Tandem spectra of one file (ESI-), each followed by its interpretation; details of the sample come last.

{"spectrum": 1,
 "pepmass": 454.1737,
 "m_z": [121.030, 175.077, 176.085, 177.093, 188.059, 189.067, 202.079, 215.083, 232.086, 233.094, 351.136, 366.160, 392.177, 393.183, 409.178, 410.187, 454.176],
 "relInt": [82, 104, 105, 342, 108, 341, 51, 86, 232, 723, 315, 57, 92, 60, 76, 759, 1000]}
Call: Likely metal adduct ion.

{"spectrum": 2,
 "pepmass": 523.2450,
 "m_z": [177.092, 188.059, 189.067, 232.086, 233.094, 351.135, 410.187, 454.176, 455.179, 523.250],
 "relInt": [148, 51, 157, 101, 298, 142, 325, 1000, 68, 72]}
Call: Tentative composition C29H35N2O7-.
Assigned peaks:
177.092 C11H13O2-
189.067 C10H9N2O2-
232.086 C12H12N2O3-•
233.094 C12H13N2O3-
351.135 C20H19N2O4-
454.176 C24H26N2O7-•
523.250 C29H35N2O7- (precursor)

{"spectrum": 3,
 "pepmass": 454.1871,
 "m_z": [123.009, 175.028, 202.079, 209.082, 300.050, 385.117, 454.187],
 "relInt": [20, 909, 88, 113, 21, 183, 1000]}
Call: Tentative composition C25H28NO7-. This scan alone may not settle the call.
Assigned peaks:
175.028 C9H5NO3-•
209.082 C11H13O4-
385.117 C20H19NO7-•
454.187 C25H28NO7- (precursor)

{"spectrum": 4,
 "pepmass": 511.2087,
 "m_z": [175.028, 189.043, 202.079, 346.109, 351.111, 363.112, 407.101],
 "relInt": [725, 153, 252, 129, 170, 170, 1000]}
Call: Candidate ion formulas, none certain: C27H31N2O8- (100% of fragment height). The first would be C27H32N2O8 as [M-H]-.

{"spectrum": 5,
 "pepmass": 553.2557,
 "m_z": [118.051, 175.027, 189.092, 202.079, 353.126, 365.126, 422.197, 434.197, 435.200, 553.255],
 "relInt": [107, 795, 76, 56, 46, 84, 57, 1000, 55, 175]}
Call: Candidate ion formulas, none certain: C30H37N2O8- (94% of fragment height). The first would be C30H38N2O8 as [M-H]-. If C30H37N2O8-: fragments: 434.197 C26H28NO5-, 422.197 C25H28NO5-, 189.092 C12H13O2-, 118.051 C4H8NO3-.

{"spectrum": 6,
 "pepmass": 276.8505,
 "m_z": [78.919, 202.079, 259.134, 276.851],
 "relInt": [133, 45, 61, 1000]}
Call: Ion C7H3Br2O2-, likely [M-H]- of C7H4Br2O2; structure open.
Assigned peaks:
78.919 Br-
276.851 C7H3Br2O2- (precursor)

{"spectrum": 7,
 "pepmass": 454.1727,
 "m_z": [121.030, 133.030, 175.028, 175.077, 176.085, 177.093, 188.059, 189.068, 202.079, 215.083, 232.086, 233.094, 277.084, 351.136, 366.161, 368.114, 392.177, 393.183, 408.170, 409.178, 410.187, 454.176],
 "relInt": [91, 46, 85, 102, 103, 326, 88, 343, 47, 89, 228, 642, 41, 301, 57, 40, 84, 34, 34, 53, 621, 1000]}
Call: Likely metal adduct ion.

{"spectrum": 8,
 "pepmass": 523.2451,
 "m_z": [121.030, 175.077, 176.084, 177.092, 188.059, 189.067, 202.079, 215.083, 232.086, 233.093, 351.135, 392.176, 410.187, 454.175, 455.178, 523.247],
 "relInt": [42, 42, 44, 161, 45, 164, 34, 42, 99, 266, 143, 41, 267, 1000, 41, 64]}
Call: Tentative composition C29H35N2O7-.
Assigned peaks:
121.030 C7H5O2-
175.077 C11H11O2-
177.092 C11H13O2-
189.067 C10H9N2O2-
215.083 C12H11N2O2-
233.093 C12H13N2O3-
351.135 C20H19N2O4-
454.175 C24H26N2O7-•
523.247 C29H35N2O7- (precursor)

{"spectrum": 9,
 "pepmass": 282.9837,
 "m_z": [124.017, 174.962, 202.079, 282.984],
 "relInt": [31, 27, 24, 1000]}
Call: Ion C12H8ClO4S-, likely [M-H]- of C12H9ClO4S; structure open.
Chance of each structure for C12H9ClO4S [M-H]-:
4-(4-chlorophenyl)sulfonylbenzene-1,2-diol, O=S(=O)(c1ccc(Cl)cc1)c1ccc(O)c(O)c1: 39%
3-(4-chlorophenyl)sulfonylbenzene-1,2-diol, O=S(=O)(c1ccc(Cl)cc1)c1cccc(O)c1O: 17%
2-(4-chlorophenyl)sulfonylbenzene-1,4-diol, O=S(=O)(c1ccc(Cl)cc1)c1cc(O)ccc1O: 3%
something else: 41%
Assigned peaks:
124.017 C6H4O3-•
174.962 C6H4ClO2S-
282.984 C12H8ClO4S- (precursor)

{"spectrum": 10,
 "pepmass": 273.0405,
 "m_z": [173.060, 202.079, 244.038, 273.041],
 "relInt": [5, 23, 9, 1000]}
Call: Ion C14H9O6-, likely [M-H]- of C14H10O6; structure open.

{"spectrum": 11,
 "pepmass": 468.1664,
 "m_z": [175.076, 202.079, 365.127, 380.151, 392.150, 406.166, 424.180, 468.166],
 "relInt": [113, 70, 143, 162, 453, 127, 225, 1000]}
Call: Ion C25H26NO8-, likely [M-H]- of C25H27NO8; structure open.
Assigned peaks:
175.076 C11H11O2-
365.127 C21H19NO5-•
380.151 C22H22NO5- loss of C3H4O3
392.150 C23H22NO5- loss of C2H4O3
406.166 C24H24NO5- loss of CH2O3
468.166 C25H26NO8- (precursor)

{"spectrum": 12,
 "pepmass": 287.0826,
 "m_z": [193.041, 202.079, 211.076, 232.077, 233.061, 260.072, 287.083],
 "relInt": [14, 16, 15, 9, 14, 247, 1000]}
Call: [M-H]- of C18H12N2O2; best candidate, uncertain: Xantocillin, [C-]#[N+]C(=Cc1ccc(O)cc1)C(=Cc1ccc(O)cc1)[N+]#[C-].
Chance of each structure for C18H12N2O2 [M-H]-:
Xantocillin, [C-]#[N+]C(=Cc1ccc(O)cc1)C(=Cc1ccc(O)cc1)[N+]#[C-]: 56%
Epurpurin C, N#CC(=Cc1ccc(O)cc1)C(C#N)=Cc1ccc(O)cc1: 21%
something else: 23%
Assigned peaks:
233.061 C16H9O2- loss of C2H2N2
260.072 C17H10NO2- loss of HCN
287.083 C18H11N2O2- (precursor)

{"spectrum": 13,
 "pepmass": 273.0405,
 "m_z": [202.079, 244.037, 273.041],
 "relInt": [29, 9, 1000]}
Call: Ion C14H9O6-, likely [M-H]- of C14H10O6; structure open.

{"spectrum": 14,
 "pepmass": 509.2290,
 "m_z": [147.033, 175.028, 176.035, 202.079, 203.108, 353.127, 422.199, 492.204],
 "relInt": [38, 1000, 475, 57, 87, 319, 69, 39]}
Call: Candidate ion formulas, none certain: C28H33N2O7- (100% of fragment height). The first would be C28H34N2O7 as [M-H]-. If C28H33N2O7-: fragment formulas: 203.108 C13H15O2-, 176.035 C9H6NO3-.

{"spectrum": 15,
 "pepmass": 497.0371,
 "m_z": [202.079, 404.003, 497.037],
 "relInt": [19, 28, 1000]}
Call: Ion C24H17O8S2-, likely [M-H]- of C24H18O8S2; structure open. Likely class: Benzene and substituted derivatives. This scan alone may not settle the call.
Chance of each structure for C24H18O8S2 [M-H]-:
O=S(=O)(O)c1ccc(Oc2ccc(S(=O)(=O)c3ccc(Oc4ccc(O)cc4)cc3)cc2)cc1 (in silico): 15%
O=S(=O)(c1ccc(O)cc1)c1ccc(OOc2ccc(S(=O)(=O)c3ccc(O)cc3)cc2)cc1: 8%
something else: 77%
Assigned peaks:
404.003 C18H12O7S2-•
497.037 C24H17O8S2- (precursor)

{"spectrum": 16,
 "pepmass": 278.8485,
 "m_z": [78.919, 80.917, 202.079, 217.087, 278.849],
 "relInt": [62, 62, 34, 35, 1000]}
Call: Likely inorganic or metal-containing ion.

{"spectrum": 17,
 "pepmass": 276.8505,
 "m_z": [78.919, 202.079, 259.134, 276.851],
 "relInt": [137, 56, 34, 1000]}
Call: Ion C7H3Br2O2-, likely [M-H]- of C7H4Br2O2; structure open.
Assigned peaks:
78.919 Br-
276.851 C7H3Br2O2- (precursor)

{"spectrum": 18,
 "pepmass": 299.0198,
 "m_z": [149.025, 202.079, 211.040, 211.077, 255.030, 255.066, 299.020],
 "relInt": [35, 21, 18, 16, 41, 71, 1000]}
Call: Ion formula C15H7O7-; adduct and structure open.

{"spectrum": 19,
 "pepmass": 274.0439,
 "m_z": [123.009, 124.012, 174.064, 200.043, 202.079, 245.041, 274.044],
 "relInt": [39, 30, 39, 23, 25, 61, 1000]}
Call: Ion formula C14H9O6-; adduct and structure open. What was isolated is the M+1 isotope of that ion.

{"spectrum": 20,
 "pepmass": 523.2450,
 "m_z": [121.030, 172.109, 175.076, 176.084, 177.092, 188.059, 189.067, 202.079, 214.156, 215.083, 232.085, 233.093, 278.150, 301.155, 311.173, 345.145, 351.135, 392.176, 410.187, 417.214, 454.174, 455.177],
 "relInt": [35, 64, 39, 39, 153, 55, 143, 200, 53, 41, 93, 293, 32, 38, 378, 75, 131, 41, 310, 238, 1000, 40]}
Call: Tentative composition C29H35N2O7-.
Assigned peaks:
177.092 C11H13O2-
189.067 C10H9N2O2-
215.083 C12H11N2O2-
233.093 C12H13N2O3-
345.145 C18H21N2O5-
351.135 C20H19N2O4-
454.174 C24H26N2O7-•

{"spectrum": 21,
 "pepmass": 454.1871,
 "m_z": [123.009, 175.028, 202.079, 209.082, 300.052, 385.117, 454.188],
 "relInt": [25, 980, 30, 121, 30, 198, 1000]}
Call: Tentative composition C25H28NO7-. This scan alone may not settle the call.
Assigned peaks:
175.028 C9H5NO3-•
209.082 C11H13O4-
385.117 C20H19NO7-•
454.188 C25H28NO7- (precursor)

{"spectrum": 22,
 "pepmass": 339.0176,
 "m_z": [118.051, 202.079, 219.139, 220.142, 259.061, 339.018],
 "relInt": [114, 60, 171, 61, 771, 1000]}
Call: Neutral losses: SO3 to 259.061. Low-mass fragments fit 118.051 C4H8NO3-. Candidate ion formulas, none certain: C14H11O8S- (41% of fragment height).
